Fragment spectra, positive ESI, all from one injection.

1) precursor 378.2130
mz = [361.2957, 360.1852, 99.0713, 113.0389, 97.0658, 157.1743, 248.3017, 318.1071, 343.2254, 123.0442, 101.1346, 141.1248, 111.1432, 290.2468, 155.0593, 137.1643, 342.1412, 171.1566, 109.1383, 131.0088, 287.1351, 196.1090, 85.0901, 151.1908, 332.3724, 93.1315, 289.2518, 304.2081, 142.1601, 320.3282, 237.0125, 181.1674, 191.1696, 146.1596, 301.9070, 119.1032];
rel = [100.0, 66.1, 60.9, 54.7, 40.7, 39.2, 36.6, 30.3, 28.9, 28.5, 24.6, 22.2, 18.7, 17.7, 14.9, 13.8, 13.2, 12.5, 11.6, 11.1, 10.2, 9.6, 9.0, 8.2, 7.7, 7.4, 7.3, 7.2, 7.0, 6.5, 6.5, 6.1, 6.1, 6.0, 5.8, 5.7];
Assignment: Small ions: 123.0442 C7H7O2+, 113.0389 C9H5+. Formula: undetermined. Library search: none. Elutes at 904 s.

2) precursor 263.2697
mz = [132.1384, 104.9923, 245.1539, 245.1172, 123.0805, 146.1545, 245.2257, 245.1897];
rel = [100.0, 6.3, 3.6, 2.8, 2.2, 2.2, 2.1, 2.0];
annotation = ["C7H18NO+ (C7H17NO lost)", "", "", "", "", "", "", ""]
Assignment: Tentative composition C14H35N2O2+. Elutes at 889 s.

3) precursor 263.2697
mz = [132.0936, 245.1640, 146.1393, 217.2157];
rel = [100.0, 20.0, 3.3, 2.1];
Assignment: Tentative composition C14H35N2O2+. A better scan would help confirm this. Elutes at 902 s.

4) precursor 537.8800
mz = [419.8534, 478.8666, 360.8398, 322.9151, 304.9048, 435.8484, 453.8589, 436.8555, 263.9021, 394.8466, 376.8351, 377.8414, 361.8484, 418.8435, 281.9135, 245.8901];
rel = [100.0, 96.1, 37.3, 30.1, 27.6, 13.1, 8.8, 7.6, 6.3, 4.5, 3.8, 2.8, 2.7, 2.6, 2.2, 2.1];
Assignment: Likely inorganic or metal-containing ion. Elutes at 893 s.

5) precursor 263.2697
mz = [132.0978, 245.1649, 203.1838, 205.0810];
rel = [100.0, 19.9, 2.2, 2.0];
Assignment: Tentative composition C14H35N2O2+. A better scan would help confirm this. Much of the strong signal is not assigned to this ion. Elutes at 890 s.

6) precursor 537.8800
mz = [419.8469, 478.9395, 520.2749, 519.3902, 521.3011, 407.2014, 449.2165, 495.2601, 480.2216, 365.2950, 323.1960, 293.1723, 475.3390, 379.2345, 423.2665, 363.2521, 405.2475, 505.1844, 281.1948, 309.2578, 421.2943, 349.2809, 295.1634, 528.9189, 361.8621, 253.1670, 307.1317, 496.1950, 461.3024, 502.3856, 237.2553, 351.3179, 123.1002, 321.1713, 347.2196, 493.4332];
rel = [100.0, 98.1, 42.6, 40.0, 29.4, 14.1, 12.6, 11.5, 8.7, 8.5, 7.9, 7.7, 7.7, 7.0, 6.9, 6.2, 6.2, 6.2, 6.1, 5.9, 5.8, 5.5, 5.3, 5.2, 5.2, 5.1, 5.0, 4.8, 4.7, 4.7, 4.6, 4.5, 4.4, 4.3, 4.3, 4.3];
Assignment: Likely inorganic or metal-containing ion. A better scan would help confirm this. Elutes at 894 s.

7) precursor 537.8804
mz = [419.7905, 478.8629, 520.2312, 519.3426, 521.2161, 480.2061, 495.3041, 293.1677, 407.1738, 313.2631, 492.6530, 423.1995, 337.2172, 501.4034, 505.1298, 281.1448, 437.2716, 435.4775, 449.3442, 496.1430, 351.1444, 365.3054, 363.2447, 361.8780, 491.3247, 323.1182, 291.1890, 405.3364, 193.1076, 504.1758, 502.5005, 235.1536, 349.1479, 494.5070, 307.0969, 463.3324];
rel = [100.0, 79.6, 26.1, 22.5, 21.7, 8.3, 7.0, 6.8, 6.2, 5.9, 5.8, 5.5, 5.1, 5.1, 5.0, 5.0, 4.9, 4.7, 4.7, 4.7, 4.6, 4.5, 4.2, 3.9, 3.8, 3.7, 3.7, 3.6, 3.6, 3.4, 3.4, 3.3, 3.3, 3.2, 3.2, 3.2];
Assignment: Likely inorganic or metal-containing ion. A better scan would help confirm this. Elutes at 905 s.

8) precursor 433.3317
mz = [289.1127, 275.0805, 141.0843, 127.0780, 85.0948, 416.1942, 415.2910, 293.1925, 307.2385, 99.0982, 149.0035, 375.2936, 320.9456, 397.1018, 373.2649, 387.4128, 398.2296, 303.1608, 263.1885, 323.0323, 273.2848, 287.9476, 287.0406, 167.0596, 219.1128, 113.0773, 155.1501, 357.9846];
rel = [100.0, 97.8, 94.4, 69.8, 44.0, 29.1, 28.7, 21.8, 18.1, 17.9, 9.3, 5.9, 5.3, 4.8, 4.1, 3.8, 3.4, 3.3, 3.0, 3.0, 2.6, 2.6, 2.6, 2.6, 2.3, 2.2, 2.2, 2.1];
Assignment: Tentative composition C27H45O4+. A better scan would help confirm this. Much of the strong signal is not assigned to this ion. Elutes at 886 s.

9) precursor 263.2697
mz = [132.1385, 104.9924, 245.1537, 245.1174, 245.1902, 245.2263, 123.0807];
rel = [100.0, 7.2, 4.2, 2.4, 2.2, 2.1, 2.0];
annotation = ["C7H18NO+ (C7H17NO lost)", "", "", "", "", "", ""]
Assignment: Tentative composition C14H35N2O2+. Elutes at 901 s.

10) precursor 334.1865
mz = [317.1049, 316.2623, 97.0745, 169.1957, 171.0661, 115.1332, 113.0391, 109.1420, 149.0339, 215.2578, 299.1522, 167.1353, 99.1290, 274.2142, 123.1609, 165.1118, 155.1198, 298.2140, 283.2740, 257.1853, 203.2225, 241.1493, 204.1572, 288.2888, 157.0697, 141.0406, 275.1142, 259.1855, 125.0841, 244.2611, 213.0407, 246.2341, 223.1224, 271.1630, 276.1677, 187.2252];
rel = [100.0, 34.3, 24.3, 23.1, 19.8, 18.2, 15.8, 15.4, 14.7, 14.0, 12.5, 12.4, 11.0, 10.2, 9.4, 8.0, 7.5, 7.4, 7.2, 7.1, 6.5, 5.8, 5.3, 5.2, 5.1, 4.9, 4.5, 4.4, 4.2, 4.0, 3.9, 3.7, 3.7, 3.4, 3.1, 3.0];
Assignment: Small ions: 113.0391 C9H5+. Formula: undetermined. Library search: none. Elutes at 919 s.

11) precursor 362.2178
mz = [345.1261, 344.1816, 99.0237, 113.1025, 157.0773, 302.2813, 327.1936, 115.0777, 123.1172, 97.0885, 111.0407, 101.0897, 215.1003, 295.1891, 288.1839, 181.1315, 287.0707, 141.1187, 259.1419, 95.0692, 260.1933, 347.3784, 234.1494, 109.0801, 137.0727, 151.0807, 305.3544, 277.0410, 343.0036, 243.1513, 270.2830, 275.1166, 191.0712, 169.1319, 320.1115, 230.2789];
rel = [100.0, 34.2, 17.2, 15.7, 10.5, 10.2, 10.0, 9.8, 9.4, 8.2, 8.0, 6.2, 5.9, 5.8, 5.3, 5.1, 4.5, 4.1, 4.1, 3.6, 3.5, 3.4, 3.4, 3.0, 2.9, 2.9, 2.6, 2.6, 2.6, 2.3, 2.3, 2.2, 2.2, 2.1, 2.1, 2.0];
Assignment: The ion is C17H32NO7+. A better scan would help confirm this. Elutes at 909 s.

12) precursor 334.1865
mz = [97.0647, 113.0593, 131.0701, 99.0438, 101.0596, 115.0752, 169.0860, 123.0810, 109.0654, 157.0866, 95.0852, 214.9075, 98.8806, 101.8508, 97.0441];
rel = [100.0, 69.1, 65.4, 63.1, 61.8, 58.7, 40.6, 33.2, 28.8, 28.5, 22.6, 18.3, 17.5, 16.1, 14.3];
annotation = ["C6H9O+", "C6H9O2+", "C6H11O3+", "C5H7O2+", "C5H9O2+", "C6H11O2+", "C9H13O3+ (C6H15NO4 lost)", "C8H11O+", "C7H9O+", "C8H13O3+ (C7H15NO4 lost)", "C7H11+", "", "", "", ""]
Assignment: Tentative composition C15H28NO7+. This spectrum alone may not be enough to confirm it. Elutes at 886 s.

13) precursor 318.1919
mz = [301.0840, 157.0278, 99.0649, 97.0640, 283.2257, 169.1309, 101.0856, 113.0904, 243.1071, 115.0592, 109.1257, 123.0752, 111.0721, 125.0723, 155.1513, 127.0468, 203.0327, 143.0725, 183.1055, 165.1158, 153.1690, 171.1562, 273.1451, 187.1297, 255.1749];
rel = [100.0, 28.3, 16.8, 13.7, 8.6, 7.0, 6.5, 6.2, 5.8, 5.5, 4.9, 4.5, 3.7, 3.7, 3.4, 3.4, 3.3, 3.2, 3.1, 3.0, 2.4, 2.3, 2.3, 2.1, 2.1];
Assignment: The ion is C15H28NO6+. A better scan would help confirm this. Much of the strong signal is not assigned to this ion. Elutes at 901 s.

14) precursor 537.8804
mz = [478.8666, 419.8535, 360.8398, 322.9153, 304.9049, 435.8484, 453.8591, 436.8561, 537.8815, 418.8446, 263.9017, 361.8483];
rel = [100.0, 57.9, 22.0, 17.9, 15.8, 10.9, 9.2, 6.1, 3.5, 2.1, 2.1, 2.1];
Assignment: Likely inorganic or metal-containing ion. Elutes at 904 s.

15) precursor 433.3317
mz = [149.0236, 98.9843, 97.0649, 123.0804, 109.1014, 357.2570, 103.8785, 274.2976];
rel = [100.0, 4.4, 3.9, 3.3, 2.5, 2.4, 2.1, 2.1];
annotation = ["C8H5O3+", "", "", "", "", "", "", ""]
Assignment: Tentatively 2-O-(6-methylheptyl) 1-O-undecyl benzene-1,2-dicarboxylate, CCCCCCCCCCCOC(=O)c1ccccc1C(=O)OCCCCCC(C)C or a related isomer (C27H44O4, [M+H]+). Elutes at 886 s.

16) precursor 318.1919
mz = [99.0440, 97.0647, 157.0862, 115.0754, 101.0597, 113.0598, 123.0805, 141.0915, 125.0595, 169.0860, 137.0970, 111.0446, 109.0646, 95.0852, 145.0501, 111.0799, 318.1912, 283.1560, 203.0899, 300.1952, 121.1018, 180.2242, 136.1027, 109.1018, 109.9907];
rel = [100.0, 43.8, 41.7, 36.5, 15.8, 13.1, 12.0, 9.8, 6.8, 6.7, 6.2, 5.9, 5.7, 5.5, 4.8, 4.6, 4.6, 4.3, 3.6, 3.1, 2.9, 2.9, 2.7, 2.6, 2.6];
annotation = ["C5H7O2+", "C6H9O+", "C8H13O3+ (C7H15NO3 lost)", "C6H11O2+", "C5H9O2+", "C6H9O2+", "C8H11O+ (C7H17NO5 lost)", "C8H13O2+ (C7H15NO4 lost)", "C7H9O2+ (C8H19NO4 lost)", "C9H13O3+ (C6H15NO3 lost)", "C9H13O+ (C6H15NO5 lost)", "C6H7O2+", "C7H9O+", "C7H11+", "C6H9O4+ (C9H19NO2 lost)", "C7H11O+", "C15H28NO6+ (precursor)", "", "", "", "", "", "", "", ""]
Assignment: C15H28NO6+; most likely C15H24O6 as [M+NH4]+. No structure assigned. Elutes at 900 s.
Structure candidates for C15H24O6 [M+NH4]+, most likely first: 0.11 CC=COC1C(C2COC(C)(C)O2)OC2OC(C)(C)OC21 | 0.89 not listed

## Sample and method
MS platform: LTQ Velos ETD
Study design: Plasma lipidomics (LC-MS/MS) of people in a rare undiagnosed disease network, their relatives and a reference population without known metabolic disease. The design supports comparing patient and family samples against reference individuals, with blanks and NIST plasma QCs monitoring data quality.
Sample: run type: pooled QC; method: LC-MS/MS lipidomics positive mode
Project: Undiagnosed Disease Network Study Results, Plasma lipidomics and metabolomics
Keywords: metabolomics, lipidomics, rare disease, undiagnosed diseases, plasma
